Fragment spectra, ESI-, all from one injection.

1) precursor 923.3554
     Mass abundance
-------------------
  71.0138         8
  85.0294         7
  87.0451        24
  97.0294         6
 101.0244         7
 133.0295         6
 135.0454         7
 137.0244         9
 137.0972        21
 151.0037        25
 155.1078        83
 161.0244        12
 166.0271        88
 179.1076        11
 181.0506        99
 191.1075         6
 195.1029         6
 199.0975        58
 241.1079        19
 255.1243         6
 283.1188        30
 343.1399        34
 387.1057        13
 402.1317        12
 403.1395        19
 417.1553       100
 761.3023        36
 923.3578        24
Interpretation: Losses from the precursor: C6H10O5 to 761.3023. Fragments with one fitting formula: 155.1078 C9H15O2-, 137.0972 C9H13O-, 137.0244 C7H5O3-, 101.0244 C4H5O3-, 97.0294 C5H5O2-, 87.0451 C4H7O2-, 85.0294 C4H5O2-, 71.0138 C3H3O2-. Energy setting: 27.5.

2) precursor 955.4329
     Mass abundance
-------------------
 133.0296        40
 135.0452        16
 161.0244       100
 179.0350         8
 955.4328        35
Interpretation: Tentative composition C50H67O18-. Estimated probability 0.83. Energy setting: 27.5.
Fragment ions: m/z 955.4328 precursor; m/z 179.0350 C9H7O4-; m/z 161.0244 C9H5O3-; m/z 135.0452 C8H7O2-; m/z 133.0296 C8H5O2-

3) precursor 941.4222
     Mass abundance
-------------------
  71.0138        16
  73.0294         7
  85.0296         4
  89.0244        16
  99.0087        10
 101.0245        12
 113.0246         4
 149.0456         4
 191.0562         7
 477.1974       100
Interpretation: Fragments with one fitting formula: 101.0245 C4H5O3-, 99.0087 C4H3O3-, 89.0244 C3H5O3-, 73.0294 C3H5O2-, 71.0138 C3H3O2-. Commonly read as 89.0244 (lactate), though other structures fit. Energy setting: 27.5.

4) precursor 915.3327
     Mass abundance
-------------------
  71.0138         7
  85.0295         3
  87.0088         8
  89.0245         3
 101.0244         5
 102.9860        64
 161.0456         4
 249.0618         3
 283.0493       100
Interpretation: Fragments with one fitting formula: 87.0088 C3H3O3-, 71.0138 C3H3O2-. Energy setting: 27.5.

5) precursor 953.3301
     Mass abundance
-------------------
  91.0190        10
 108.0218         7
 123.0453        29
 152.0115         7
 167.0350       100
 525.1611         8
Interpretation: Tentative composition C44H57O23-. Estimated probability 0.73. Energy setting: 27.5.
Fragment ions: m/z 525.1611 C24H29O13-; m/z 167.0350 C8H7O4-; m/z 123.0453 C7H7O2-

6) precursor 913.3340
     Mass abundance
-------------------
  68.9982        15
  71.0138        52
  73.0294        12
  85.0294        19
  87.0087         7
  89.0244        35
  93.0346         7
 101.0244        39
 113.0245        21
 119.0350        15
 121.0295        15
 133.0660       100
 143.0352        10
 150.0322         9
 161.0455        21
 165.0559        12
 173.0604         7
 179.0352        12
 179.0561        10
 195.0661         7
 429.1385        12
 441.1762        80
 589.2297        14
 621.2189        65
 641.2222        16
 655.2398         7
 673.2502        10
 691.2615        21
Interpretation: Tentative composition C42H57O22-. Estimated probability 0.82. Energy setting: 27.5.
Fragment ions: m/z 691.2615 C34H43O15-; m/z 673.2502 C34H41O14-; m/z 655.2398 C34H39O13-; m/z 621.2189 C30H37O14-; m/z 589.2297 C30H37O12-; m/z 441.1762 C21H29O10-; m/z 195.0661 C10H11O4-; m/z 179.0561 C6H11O6-; m/z 179.0352 C9H7O4-; m/z 173.0604 C11H9O2-; m/z 165.0559 C9H9O3-; m/z 161.0455 C6H9O5-; m/z 143.0352 C6H7O4-; m/z 133.0660 C9H9O-; m/z 121.0295 C7H5O2-; m/z 119.0350 C4H7O4-; m/z 113.0245 C5H5O3-; m/z 101.0244 C4H5O3-; m/z 93.0346 C6H5O-; m/z 89.0244 C3H5O3-; m/z 87.0087 C3H3O3-; m/z 85.0294 C4H5O2-; m/z 73.0294 C3H5O2-; m/z 71.0138 C3H3O2-; m/z 68.9982 C3HO2-

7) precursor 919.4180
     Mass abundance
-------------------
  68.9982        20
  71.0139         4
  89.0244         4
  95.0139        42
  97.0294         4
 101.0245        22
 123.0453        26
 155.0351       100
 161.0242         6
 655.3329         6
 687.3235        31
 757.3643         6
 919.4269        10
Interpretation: Tentative composition C43H67O21-. Estimated probability 0.84. Energy setting: 27.5.
Fragment ions: m/z 919.4269 precursor; m/z 687.3235 C33H51O15-; m/z 655.3329 C33H51O13-; m/z 161.0242 C9H5O3-; m/z 155.0351 C7H7O4-; m/z 123.0453 C7H7O2-; m/z 101.0245 C4H5O3-; m/z 95.0139 C5H3O2-; m/z 89.0244 C3H5O3-; m/z 71.0139 C3H3O2-; m/z 68.9982 C3HO2-
Ranked candidates for C42H66O19 [M+HCOO]-: Thevetin C, COC1C(O)C(OC2CCC3(C)C(CCC4C3CCC35COC6(COC(=O)C6)C3CCC45O)C2)OC(C)C1OC1OC(COC2OC(CO)C(O)C(O)C2O)C(O)C(O)C1O (9%); COC1C(O)C(OC2CCC3(C)C(CCC4C3CCC3(C)C(C5=CC(=O)OC5)C(O)CC43O)C2)OC(C)C1OC1OC(COC2OC(CO)C(O)C(O)C2O)C(O)C(O)C1O (6%); COC1CC(OC2CCC3(CO)C4CCC5(C)C(C6=CC(=O)OC6)CCC5(O)C4CCC3(O)C2)OC(C)C1OC1OC(COC2OC(CO)C(O)C(O)C2O)C(O)C(O)C1O (5%); not listed (80%)

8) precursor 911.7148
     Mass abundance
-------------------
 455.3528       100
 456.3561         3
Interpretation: Tentative composition C60H95O6-. Estimated probability 0.59. Energy setting: 27.5.
Fragment ions: m/z 455.3528 C30H47O3-

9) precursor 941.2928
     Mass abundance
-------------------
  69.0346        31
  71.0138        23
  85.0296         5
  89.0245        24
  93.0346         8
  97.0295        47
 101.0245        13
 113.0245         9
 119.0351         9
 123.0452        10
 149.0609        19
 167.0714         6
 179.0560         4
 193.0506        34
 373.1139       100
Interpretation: Tentative composition C42H53O24-. Estimated probability 0.58. Energy setting: 27.5.
Fragment ions: m/z 373.1139 C16H21O10-; m/z 193.0506 C10H9O4-; m/z 167.0714 C9H11O3-; m/z 149.0609 C9H9O2-; m/z 123.0452 C7H7O2-; m/z 119.0351 C4H7O4-; m/z 113.0245 C5H5O3-; m/z 101.0245 C4H5O3-; m/z 97.0295 C5H5O2-; m/z 93.0346 C6H5O-; m/z 89.0245 C3H5O3-; m/z 85.0296 C4H5O2-; m/z 71.0138 C3H3O2-; m/z 69.0346 C4H5O-

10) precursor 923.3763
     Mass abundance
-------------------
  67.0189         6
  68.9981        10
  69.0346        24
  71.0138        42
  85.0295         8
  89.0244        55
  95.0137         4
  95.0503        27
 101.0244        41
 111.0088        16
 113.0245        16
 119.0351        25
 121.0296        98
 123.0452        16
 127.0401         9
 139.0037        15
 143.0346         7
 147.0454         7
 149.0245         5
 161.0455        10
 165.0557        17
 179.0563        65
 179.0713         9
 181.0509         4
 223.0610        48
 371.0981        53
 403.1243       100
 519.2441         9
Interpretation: Fragments with one fitting formula: 127.0401 C6H7O3-, 123.0452 C7H7O2-, 119.0351 C4H7O4-, 113.0245 C5H5O3-, 111.0088 C5H3O3-, 101.0244 C4H5O3-, 95.0503 C6H7O-, 89.0244 C3H5O3-, 85.0295 C4H5O2-, 71.0138 C3H3O2-, 69.0346 C4H5O-, 67.0189 C4H3O-. Commonly read as 113.0245 (hexuronic acid or hexose fragment), 89.0244 (lactate), though other structures fit. Energy setting: 27.5.

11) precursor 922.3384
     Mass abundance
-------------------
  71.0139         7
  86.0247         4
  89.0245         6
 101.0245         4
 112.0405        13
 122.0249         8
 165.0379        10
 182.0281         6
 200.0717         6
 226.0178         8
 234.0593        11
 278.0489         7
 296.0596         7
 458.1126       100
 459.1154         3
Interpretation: Fragments with one fitting formula: 112.0405 C5H6NO2-, 89.0245 C3H5O3-, 71.0139 C3H3O2-. Energy setting: 27.5.

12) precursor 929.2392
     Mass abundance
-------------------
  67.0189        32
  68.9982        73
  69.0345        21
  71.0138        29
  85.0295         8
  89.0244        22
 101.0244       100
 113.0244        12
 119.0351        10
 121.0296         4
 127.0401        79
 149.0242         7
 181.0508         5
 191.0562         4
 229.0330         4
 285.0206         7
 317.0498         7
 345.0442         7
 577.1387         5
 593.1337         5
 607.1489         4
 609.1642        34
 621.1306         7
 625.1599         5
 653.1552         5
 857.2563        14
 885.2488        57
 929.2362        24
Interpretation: Fragments with one fitting formula: 127.0401 C6H7O3-, 119.0351 C4H7O4-, 113.0244 C5H5O3-, 101.0244 C4H5O3-, 89.0244 C3H5O3-, 85.0295 C4H5O2-, 71.0138 C3H3O2-, 69.0345 C4H5O-, 67.0189 C4H3O-. Commonly read as 89.0244 (lactate), though other structures fit. Energy setting: 27.5.

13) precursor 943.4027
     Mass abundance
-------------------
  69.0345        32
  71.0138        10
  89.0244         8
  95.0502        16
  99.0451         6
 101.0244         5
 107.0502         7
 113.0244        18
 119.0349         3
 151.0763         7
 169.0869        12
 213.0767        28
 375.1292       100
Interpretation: Fragments with one fitting formula: 113.0244 C5H5O3-, 107.0502 C7H7O-, 99.0451 C5H7O2-, 95.0502 C6H7O-, 89.0244 C3H5O3-, 71.0138 C3H3O2-, 69.0345 C4H5O-. Commonly read as 113.0244 (hexuronic acid or hexose fragment), though other structures fit. Energy setting: 27.5.

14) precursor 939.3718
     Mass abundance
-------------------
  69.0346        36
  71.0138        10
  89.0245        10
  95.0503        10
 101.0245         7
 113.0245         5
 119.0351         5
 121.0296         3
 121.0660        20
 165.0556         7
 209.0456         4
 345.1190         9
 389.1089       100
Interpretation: Fragments with one fitting formula: 121.0660 C8H9O-, 101.0245 C4H5O3-, 95.0503 C6H7O-, 89.0245 C3H5O3-, 71.0138 C3H3O2-, 69.0346 C4H5O-. Energy setting: 27.5.

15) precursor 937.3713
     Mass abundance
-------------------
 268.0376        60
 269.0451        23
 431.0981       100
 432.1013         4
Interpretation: Tentative composition C45H61O21-. Estimated probability 0.53. Energy setting: 27.5.
Fragment ions: m/z 431.0981 C21H19O10-; m/z 269.0451 C15H9O5-; m/z 268.0376 C15H8O5-•

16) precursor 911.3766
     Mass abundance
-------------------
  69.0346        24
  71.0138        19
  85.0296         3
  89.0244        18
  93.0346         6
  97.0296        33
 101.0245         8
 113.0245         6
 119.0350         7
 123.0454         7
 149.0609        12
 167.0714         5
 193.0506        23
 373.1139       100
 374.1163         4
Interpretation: Fragments with one fitting formula: 123.0454 C7H7O2-, 119.0350 C4H7O4-, 113.0245 C5H5O3-, 101.0245 C4H5O3-, 97.0296 C5H5O2-, 93.0346 C6H5O-, 89.0244 C3H5O3-, 71.0138 C3H3O2-, 69.0346 C4H5O-. Commonly read as 89.0244 (lactate), though other structures fit. Energy setting: 27.5.

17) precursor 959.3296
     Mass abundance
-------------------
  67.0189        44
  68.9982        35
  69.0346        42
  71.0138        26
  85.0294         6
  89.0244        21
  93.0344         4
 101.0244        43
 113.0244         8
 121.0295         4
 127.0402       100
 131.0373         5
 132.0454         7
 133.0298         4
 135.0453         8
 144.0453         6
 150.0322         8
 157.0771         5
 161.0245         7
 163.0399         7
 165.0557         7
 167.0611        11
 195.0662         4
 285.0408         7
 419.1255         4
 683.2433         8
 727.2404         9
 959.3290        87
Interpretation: Fragments with one fitting formula: 144.0453 C9H6NO-, 132.0454 C8H6NO-, 127.0402 C6H7O3-, 113.0244 C5H5O3-, 101.0244 C4H5O3-, 89.0244 C3H5O3-, 85.0294 C4H5O2-, 71.0138 C3H3O2-, 69.0346 C4H5O-, 67.0189 C4H3O-. Commonly read as 89.0244 (lactate), though other structures fit. Energy setting: 27.5.

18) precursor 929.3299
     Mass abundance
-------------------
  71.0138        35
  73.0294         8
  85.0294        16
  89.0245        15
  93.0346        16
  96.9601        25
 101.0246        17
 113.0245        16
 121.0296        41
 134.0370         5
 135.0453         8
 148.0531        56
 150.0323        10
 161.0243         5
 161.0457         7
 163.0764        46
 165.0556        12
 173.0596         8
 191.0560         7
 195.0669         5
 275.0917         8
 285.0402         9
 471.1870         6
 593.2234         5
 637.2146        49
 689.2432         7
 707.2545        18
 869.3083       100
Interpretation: Tentative composition C42H57O23-. Estimated probability 0.60. Energy setting: 27.5.
Fragment ions: m/z 869.3083 C40H53O21-; m/z 637.2146 C30H37O15-; m/z 593.2234 C29H37O13-; m/z 471.1870 C22H31O11-; m/z 285.0402 C15H9O6-; m/z 195.0669 C10H11O4-; m/z 191.0560 C7H11O6-; m/z 165.0556 C9H9O3-; m/z 163.0764 C10H11O2-; m/z 161.0457 C6H9O5-; m/z 161.0243 C9H5O3-; m/z 150.0323 C8H6O3-•; m/z 148.0531 C9H8O2-•; m/z 135.0453 C8H7O2-; m/z 121.0296 C7H5O2-; m/z 113.0245 C5H5O3-; m/z 101.0246 C4H5O3-; m/z 93.0346 C6H5O-; m/z 89.0245 C3H5O3-; m/z 85.0294 C4H5O2-; m/z 73.0294 C3H5O2-; m/z 71.0138 C3H3O2-

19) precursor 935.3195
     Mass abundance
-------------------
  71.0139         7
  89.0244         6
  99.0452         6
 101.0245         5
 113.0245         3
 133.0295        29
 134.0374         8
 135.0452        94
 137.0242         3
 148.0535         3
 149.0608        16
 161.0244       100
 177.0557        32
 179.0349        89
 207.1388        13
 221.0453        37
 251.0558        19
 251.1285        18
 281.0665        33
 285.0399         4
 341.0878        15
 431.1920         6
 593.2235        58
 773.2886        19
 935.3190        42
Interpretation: Tentative composition C44H55O22-. Estimated probability 0.83. Energy setting: 27.5.
Fragment ions: m/z 935.3190 precursor; m/z 773.2886 C35H49O19-; m/z 593.2235 C29H37O13-; m/z 431.1920 C20H31O10-; m/z 341.0878 C15H17O9-; m/z 281.0665 C13H13O7-; m/z 251.1285 C14H19O4-; m/z 251.0558 C12H11O6-; m/z 221.0453 C11H9O5-; m/z 207.1388 C13H19O2-; m/z 179.0349 C9H7O4-; m/z 177.0557 C10H9O3-; m/z 161.0244 C9H5O3-; m/z 149.0608 C9H9O2-; m/z 135.0452 C8H7O2-; m/z 133.0295 C8H5O2-; m/z 101.0245 C4H5O3-; m/z 99.0452 C5H7O2-; m/z 89.0244 C3H5O3-; m/z 71.0139 C3H3O2-
